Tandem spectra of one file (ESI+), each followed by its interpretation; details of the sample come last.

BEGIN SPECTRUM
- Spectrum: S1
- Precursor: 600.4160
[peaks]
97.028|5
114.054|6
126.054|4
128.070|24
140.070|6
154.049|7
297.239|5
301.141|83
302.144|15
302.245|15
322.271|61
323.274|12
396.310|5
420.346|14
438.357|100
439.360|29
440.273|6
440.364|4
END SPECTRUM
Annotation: By mass alone: 154.049 C7H8NO3+, 140.070 C7H10NO2+, 128.070 C6H10NO2+, 114.054 C5H8NO2+. No confident formula. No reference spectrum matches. RT 7.8 min.

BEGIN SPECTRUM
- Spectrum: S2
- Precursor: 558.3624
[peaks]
97.028|2
126.055|2
128.070|24 C6H10NO2+
129.073|1
140.070|10 C7H10NO2+
154.049|12 C7H8NO3+
154.086|2
168.101|1
172.060|3
180.101|1
360.289|1
378.299|9 C23H40NO3+
379.303|2
396.310|100 C23H42NO4+
397.313|23
398.316|3
END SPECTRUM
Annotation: Tentatively Epicoccamide, CC(CCCCCCCCCCCCCCOC1OC(CO)C(O)C(O)C1O)C(O)=C1C(=O)C(C)N(C)C1=O or a related isomer (C29H51NO9, [M+H]+). Class: Fatty Acyls. Confidence 0.59. RT 6.7 min.
Structure candidates for C29H51NO9 [M+H]+, most likely first: Epicoccamide, CC(CCCCCCCCCCCCCCOC1OC(CO)C(O)C(O)C1O)C(O)=C1C(=O)C(C)N(C)C1=O, p=0.59; none of these, p=0.41

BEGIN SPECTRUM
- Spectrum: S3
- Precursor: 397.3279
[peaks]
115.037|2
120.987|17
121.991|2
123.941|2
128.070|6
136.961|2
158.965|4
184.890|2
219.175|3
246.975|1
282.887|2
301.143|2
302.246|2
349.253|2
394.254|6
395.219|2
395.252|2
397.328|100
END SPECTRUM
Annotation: By mass alone: 128.070 C6H10NO2+. No confident formula. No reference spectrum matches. RT 9.7 min.

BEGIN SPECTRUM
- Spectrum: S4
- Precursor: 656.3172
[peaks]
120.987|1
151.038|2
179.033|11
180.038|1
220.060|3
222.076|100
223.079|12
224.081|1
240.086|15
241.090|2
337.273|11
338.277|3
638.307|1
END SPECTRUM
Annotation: No confident formula. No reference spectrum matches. RT 8.3 min.

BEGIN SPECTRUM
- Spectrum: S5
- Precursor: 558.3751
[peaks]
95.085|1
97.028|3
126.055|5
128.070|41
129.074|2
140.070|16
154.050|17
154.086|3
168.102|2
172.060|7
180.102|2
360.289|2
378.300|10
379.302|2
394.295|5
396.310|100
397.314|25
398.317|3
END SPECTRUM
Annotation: By mass alone: 172.060 C7H10NO4+, 154.050 C7H8NO3+, 140.070 C7H10NO2+, 128.070 C6H10NO2+. No confident formula. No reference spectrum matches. RT 6.9 min.

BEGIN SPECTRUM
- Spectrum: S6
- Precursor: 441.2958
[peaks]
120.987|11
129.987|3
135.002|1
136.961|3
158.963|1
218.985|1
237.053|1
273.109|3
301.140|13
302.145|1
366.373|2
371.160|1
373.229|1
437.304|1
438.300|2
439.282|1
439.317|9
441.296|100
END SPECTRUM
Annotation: Likely formula C26H42O4 ([M+Na]+, ion C26H42NaO4+). RT 10.5 min.

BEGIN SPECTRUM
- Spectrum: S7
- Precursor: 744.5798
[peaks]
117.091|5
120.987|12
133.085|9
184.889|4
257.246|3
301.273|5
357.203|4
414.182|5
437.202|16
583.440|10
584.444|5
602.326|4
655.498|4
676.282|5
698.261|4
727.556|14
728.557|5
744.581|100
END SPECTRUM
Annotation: Tentative composition C38H82NO12+. The call may need more than this one scan. RT 9.0 min.

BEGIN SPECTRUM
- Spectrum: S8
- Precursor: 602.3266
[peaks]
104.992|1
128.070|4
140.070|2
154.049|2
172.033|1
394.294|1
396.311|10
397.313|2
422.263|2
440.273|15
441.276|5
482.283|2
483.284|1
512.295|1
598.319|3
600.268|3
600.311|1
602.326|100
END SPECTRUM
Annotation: Mass differences fit C6H10O5 to 440.273, C6H12O6 to 422.263. By mass alone: 154.049 C7H8NO3+, 128.070 C6H10NO2+. No confident formula. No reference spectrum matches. RT 6.8 min.

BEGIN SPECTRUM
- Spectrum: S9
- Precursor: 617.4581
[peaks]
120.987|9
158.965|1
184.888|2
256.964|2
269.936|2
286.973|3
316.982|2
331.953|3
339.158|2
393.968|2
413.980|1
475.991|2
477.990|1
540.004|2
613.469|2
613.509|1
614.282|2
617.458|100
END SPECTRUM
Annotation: Tentative composition C32H66NaO9+. This ion alone may not settle the call. RT 9.2 min.

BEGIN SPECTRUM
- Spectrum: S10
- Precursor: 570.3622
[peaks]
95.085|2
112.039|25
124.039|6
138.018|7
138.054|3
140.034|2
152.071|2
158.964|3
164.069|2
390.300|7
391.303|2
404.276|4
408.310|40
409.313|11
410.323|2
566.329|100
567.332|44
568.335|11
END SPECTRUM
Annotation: Mass differences fit C6H10O5 to 408.310. By mass alone: 124.039 C6H6NO2+, 112.039 C5H6NO2+. No confident formula. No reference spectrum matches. RT 6.5 min.

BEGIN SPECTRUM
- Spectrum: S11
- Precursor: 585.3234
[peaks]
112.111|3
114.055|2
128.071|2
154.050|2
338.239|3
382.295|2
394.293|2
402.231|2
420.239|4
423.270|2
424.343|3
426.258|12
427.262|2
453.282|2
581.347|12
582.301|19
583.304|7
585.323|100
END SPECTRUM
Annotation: Mass differences fit C5H8O4 to 453.282, C6H10O5 to 423.270. By mass alone: 114.055 C5H8NO2+, 112.111 C7H14N+. No confident formula. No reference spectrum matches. RT 6.4 min.

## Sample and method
Source given for the study: culture-fungus
Mass spectrometer: maXis
Preparation in this study: Rice solid-medium fermentation, methanol extraction, vacuum liquid chromatography with hexane-dichloromethane-methanol gradient; LC-MS on maXis QTOF.
Sample metadata: medium: rice; material: fungal culture extract on rice medium; method: maXis QTOF LC-MS
Title: Deep Sea Marine Fungus VLC Fractions
